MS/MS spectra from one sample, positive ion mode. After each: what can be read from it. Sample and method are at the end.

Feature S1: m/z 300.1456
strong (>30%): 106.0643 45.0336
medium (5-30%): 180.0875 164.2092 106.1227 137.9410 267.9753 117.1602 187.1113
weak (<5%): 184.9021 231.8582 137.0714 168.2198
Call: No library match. Ranked ion formulas (unconfirmed): C14H22NO6+, score 0.09. Retention time: 13.2 min.

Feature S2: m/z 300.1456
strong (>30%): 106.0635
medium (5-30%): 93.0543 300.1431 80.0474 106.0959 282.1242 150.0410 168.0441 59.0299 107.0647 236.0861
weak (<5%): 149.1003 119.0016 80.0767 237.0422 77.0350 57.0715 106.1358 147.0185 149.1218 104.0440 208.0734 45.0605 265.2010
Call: Best ion formula, uncertain: C15H18N5O2+. This scan alone may not settle the call. Some main peaks are unassigned, so the spectrum may be mixed. Retention time: 14.0 min.

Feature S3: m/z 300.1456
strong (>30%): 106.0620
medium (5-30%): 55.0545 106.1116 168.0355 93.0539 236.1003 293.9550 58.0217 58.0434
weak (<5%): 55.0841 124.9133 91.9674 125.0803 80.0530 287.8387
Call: Best ion formula, uncertain: C15H18N5O2+. This scan alone may not settle the call. Retention time: 13.9 min.

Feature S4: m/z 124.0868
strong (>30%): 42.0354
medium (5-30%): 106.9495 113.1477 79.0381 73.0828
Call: Best ion formula, uncertain: C6H10N3+. Some main peaks are unassigned, so the spectrum may be mixed. Retention time: 13.9 min.

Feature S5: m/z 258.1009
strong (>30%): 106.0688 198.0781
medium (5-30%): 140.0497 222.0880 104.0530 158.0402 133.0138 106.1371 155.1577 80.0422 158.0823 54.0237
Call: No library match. Ranked ion formulas (unconfirmed): C8H20NO6S+, score 0.14. Precursor loses C2H4O2 to 198.0781. Retention time: 13.4 min.

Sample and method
Species: Rattus norvegicus
Group: pooled sample per diet group
Treatment: whole grain waxy flour control
Method: lipidomics CSH MS/MS positive
Material: plasma
Study: Metabolomics Workbench ST000343 - GNPS - Modification of metabolites by gut microbiota in response to diet
